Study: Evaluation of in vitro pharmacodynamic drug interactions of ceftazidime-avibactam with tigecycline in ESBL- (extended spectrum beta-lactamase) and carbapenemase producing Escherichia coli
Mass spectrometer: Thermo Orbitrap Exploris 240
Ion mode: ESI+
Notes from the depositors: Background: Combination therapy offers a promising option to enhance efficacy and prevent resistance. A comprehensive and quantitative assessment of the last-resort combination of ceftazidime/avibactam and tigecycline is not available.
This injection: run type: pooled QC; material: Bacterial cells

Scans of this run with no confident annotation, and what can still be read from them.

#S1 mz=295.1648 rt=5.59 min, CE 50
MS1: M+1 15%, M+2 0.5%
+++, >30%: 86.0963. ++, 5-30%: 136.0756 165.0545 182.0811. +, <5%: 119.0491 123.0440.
Tentatively H-Leu-Tyr-OH, CC(C)CC(N)C(=O)NC(Cc1ccc(O)cc1)C(=O)O or a related isomer (C15H22N2O4, [M+H]+).
Candidates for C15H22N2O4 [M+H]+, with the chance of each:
  H-Leu-Tyr-OH, CC(C)CC(N)C(=O)NC(Cc1ccc(O)cc1)C(=O)O (65%)
  Ile-Tyr, CCC(C)C(N)C(=O)NC(Cc1ccc(O)cc1)C(=O)O (11%)
  other (24%)
Annotated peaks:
  86.0963 C5H12N+
  136.0756 C8H10NO+
  165.0545 C9H9O3+
  182.0811 C9H12NO3+

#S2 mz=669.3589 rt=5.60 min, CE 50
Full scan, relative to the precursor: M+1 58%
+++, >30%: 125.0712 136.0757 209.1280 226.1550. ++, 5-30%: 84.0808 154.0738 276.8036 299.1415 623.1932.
Low-mass fragments fit 136.0757 C8H10NO+, 125.0712 C6H9N2O+, 84.0808 C5H10N+. Often a marker: 136.0757 (tyrosine immonium); isomers are possible.

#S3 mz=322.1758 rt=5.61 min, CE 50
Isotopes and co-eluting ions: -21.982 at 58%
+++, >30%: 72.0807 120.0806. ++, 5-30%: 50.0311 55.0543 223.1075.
Likely Val-Phe-Gly, CC(C)C(N)C(=O)NC(Cc1ccccc1)C(=O)NCC(=O)O or a close isomer (C16H23N3O4, [M+H]+). Likely class: Polypeptides.
Candidates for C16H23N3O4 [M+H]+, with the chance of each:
  Val-Phe-Gly, CC(C)C(N)C(=O)NC(Cc1ccccc1)C(=O)NCC(=O)O (72%)
  other (28%)
Annotated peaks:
  55.0543 C4H7+
  72.0807 C4H10N+
  120.0806 C8H10N+
  223.1075 C11H15N2O3+ (C5H9NO lost)

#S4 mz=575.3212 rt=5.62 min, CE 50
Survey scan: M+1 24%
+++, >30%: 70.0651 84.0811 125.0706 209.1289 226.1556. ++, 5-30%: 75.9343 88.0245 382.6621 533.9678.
Low-mass fragments fit 125.0706 C6H9N2O+, 84.0811 C5H10N+, 70.0651 C4H8N+. Often a marker: 84.0811 (lysine or pipecolate immonium), 70.0651 (proline immonium); isomers are possible.

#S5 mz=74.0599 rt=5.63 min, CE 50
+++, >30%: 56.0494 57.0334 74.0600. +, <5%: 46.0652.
Ion formula C3H8NO+; adduct and structure open. Possibly formed in the source.
Annotated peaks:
  46.0652 C2H8N+ (CO lost)
  56.0494 C3H6N+ (H2O lost)
  57.0334 C3H5O+ (NH3 lost)
  74.0600 C3H8NO+ precursor

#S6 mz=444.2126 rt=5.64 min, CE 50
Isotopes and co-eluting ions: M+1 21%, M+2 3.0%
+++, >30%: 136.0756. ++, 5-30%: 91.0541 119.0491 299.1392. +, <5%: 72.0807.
Likely Tyr-Tyr-Val, CC(C)C(NC(=O)C(Cc1ccc(O)cc1)NC(=O)C(N)Cc1ccc(O)cc1)C(=O)O or a close isomer (C23H29N3O6, [M+H]+).
Candidates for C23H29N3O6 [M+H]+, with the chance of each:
  Tyr-Tyr-Val, CC(C)C(NC(=O)C(Cc1ccc(O)cc1)NC(=O)C(N)Cc1ccc(O)cc1)C(=O)O (72%)
  other (28%)
Annotated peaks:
  91.0541 C7H7+
  119.0491 C8H7O+
  136.0756 C8H10NO+
  299.1392 C17H19N2O3+

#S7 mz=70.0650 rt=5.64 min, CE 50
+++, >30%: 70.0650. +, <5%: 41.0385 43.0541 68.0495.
Ion formula C4H8N+; adduct and structure open. Possibly formed in the source.
Annotated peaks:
  41.0385 C3H5+ (CH3N lost)
  43.0541 C3H7+ (HCN lost)
  70.0650 C4H8N+ precursor

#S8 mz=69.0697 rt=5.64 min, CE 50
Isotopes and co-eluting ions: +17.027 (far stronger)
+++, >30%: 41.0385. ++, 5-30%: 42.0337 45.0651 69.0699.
Ion formula C5H9+; adduct and structure open. Possibly formed in the source.
Annotated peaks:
  41.0385 C3H5+ (C2H4 lost)
  69.0699 C5H9+ precursor

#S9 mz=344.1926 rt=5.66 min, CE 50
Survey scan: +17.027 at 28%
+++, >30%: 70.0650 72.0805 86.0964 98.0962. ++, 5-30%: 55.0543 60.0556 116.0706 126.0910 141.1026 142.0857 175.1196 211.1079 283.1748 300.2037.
Neutral losses: CO2 to 300.2037. Low-mass fragments fit 126.0910 C7H12NO+, 116.0706 C5H10NO2+, 98.0962 C6H12N+, 86.0964 C5H12N+, 72.0805 C4H10N+, 70.0650 C4H8N+, 55.0543 C4H7+. Often a marker: 86.0964 (leucine or isoleucine immonium), 70.0650 (proline immonium); isomers are possible.

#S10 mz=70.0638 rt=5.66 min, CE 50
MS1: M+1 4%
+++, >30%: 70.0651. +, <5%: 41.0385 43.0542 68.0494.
Best ion formula, uncertain: C4H8N+.
Annotated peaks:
  41.0385 C3H5+ (CH3N lost)
  43.0542 C3H7+ (HCN lost)
  70.0651 C4H8N+ precursor

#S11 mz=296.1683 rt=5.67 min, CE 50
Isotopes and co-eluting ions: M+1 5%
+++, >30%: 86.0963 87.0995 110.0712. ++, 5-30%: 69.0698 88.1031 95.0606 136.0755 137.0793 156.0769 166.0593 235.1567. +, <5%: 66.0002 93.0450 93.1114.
Best ion formula, uncertain: C15H23N2O4+. What was isolated is the M+1 isotope of that ion.

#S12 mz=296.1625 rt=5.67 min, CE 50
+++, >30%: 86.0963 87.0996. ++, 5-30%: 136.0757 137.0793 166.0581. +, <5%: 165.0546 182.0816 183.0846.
Low-mass fragments fit 136.0757 C8H10NO+, 86.0963 C5H12N+. Often a marker: 86.0963 (leucine or isoleucine immonium); isomers are possible. The spectrum may be mixed.

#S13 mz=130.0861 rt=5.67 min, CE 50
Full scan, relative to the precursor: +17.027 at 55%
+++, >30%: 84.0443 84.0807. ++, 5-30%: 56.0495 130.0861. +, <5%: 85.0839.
[M+H]+ of C6H11NO2; best candidate, uncertain: Pipecolic acid, O=C(O)C1CCCCN1.
Candidates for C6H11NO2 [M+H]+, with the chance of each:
  Pipecolic acid, O=C(O)C1CCCCN1 (70%)
  other (30%)
Annotated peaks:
  56.0495 C3H6N+ (C3H6O2 lost)
  84.0443 C4H6NO+ (C2H6O lost)
  84.0807 C5H10N+ (CH2O2 lost)
  130.0861 C6H12NO2+ precursor

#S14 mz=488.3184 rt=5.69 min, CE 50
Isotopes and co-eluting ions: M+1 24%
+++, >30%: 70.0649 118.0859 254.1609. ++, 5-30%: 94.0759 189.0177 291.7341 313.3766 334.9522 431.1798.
Low-mass fragments fit 118.0859 C5H12NO2+, 70.0649 C4H8N+. Often a marker: 70.0649 (proline immonium); isomers are possible.

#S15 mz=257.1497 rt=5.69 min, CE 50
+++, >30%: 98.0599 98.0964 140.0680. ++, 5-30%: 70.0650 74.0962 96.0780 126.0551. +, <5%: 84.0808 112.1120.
Ion formula C12H21N2O4+; adduct and structure open. A better scan would help confirm this. The spectrum may be mixed.
Annotated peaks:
  70.0650 C4H8N+
  74.0962 C4H12N+
  98.0599 C5H8NO+
  98.0964 C6H12N+
  126.0551 C6H8NO2+

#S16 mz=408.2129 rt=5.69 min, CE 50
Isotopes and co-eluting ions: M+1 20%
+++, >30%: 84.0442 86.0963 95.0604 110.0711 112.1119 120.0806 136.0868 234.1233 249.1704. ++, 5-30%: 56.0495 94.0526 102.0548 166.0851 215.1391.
C20H30N3O6+; most likely C20H29N3O6 as [M+H]+. No structure assigned.
Candidates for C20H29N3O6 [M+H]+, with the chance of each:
  Glu-Leu-Phe, CC(C)CC(NC(=O)C(N)CCC(=O)O)C(=O)NC(Cc1ccccc1)C(=O)O (16%)
  Glu-Ile-Phe, CCC(C)C(NC(=O)C(N)CCC(=O)O)C(=O)NC(Cc1ccccc1)C(=O)O (11%)
  other (73%)
Annotated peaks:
  56.0495 C3H6N+
  84.0442 C4H6NO+
  86.0963 C5H12N+
  94.0526 C5H6N2+•
  95.0604 C5H7N2+
  102.0548 C4H8NO2+
  110.0711 C5H8N3+
  112.1119 C7H14N+
  120.0806 C8H10N+
  136.0868 C7H10N3+
  215.1391 C10H19N2O3+
  234.1233 C12H16N3O2+
  249.1704 C12H25O5+

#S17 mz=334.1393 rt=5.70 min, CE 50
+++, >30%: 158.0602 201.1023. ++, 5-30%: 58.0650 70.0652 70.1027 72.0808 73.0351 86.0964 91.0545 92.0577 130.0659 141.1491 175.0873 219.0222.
C16H20N3O5+; most likely C16H19N3O5 as [M+H]+. No structure assigned.
Annotated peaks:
  58.0650 C3H8N+
  70.0652 C4H8N+
  72.0808 C4H10N+
  86.0964 C5H12N+
  91.0545 C7H7+
  130.0659 C9H8N+
  158.0602 C10H8NO+
  175.0873 C10H11N2O+
  201.1023 C12H13N2O+

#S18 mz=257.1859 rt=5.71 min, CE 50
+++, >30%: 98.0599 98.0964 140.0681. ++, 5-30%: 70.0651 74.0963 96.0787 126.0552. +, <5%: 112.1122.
Best ion formula, uncertain: C13H25N2O3+. A better scan would help confirm this. The spectrum may be mixed.
Annotated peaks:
  70.0651 C4H8N+
  74.0963 C4H12N+
  98.0599 C5H8NO+
  98.0964 C6H12N+
  112.1122 C7H14N+
  126.0552 C6H8NO2+

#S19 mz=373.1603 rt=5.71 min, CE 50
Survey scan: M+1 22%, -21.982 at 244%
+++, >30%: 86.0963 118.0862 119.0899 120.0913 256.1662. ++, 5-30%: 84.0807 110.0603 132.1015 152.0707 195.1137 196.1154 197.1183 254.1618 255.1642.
Low-mass fragments fit 152.0707 C8H10NO2+, 132.1015 C6H14NO2+, 118.0862 C5H12NO2+, 110.0603 C6H8NO+, 86.0963 C5H12N+, 84.0807 C5H10N+. Often a marker: 86.0963 (leucine or isoleucine immonium), 84.0807 (lysine or pipecolate immonium); isomers are possible.

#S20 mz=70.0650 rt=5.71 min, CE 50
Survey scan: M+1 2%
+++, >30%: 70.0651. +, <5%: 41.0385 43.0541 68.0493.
Ion formula C4H8N+; adduct and structure open. Possibly formed in the source.
Annotated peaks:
  41.0385 C3H5+ (CH3N lost)
  43.0541 C3H7+ (HCN lost)
  70.0651 C4H8N+ precursor

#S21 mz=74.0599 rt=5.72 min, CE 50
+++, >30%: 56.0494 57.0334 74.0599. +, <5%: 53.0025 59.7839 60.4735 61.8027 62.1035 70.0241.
Ion formula C3H8NO+; adduct and structure open. Possibly formed in the source.
Annotated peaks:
  56.0494 C3H6N+ (H2O lost)
  57.0334 C3H5O+ (NH3 lost)
  74.0599 C3H8NO+ precursor

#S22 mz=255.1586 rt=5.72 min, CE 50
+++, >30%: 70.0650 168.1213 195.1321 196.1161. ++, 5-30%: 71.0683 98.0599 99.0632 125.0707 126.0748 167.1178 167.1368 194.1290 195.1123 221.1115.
Low-mass fragments fit 70.0650 C4H8N+. Often a marker: 70.0650 (proline immonium); isomers are possible. The spectrum may be mixed.

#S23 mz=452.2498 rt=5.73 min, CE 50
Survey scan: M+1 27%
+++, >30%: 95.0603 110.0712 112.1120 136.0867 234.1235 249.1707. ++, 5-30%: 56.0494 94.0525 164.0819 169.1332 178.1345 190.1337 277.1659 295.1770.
Best ion formula, uncertain: C21H34N5O6+. A better scan would help confirm this.
Annotated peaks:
  56.0494 C3H6N+
  95.0603 C5H7N2+
  110.0712 C5H8N3+
  112.1120 C7H14N+
  136.0867 C7H10N3+
  164.0819 C8H10N3O+
  169.1332 C9H17N2O+
  178.1345 C10H16N3+
  190.1337 C11H16N3+
  234.1235 C12H16N3O2+
  249.1707 C13H21N4O+
  277.1659 C14H21N4O2+
  295.1770 C14H23N4O3+

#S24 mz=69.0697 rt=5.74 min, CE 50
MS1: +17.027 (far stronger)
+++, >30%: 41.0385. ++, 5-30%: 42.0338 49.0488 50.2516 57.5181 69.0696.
Ion formula C5H9+; adduct and structure open. Possibly formed in the source.
Annotated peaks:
  41.0385 C3H5+ (C2H4 lost)
  69.0696 C5H9+ precursor

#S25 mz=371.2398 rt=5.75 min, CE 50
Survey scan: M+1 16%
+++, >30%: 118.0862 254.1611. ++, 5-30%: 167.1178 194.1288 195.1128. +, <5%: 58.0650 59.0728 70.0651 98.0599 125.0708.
Candidate ion formulas, none certain: C16H31N6O4+, score 0.56. Top candidate: [M+H]+ of C16H30N6O4. If C16H31N6O4+: peaks explained: 254.1611 C11H20N5O2+, 195.1128 C10H15N2O2+, 194.1288 C10H16N3O+, 167.1178 C9H15N2O+, 125.0708 C6H9N2O+, 118.0862 C5H12NO2+, 98.0599 C5H8NO+, 70.0651 C4H8N+.

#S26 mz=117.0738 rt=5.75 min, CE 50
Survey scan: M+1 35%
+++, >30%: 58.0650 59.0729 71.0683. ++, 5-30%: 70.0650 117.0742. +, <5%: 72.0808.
Ion formula C5H10NO2+; adduct and structure open. What was isolated is the M+1 isotope of that ion.

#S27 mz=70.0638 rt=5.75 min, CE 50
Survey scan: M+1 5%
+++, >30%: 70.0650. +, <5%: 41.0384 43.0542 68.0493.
Best ion formula, uncertain: C4H8N+.
Annotated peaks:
  41.0384 C3H5+ (CH3N lost)
  43.0542 C3H7+ (HCN lost)
  70.0650 C4H8N+ precursor

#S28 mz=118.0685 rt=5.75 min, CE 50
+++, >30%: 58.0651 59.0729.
Best ion formula, uncertain: C5H12NS+. The spectrum may be mixed.
Annotated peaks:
  58.0651 C3H8N+ (C2H4S lost)

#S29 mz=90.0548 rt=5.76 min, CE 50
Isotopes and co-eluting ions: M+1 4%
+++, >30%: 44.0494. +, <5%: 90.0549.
Ion formula C3H8NO2+; adduct and structure open. Likely class: Carboxylic acids and derivatives. Possibly formed in the source.
Annotated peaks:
  44.0494 C2H6N+ (CH2O2 lost)
  90.0549 C3H8NO2+ precursor
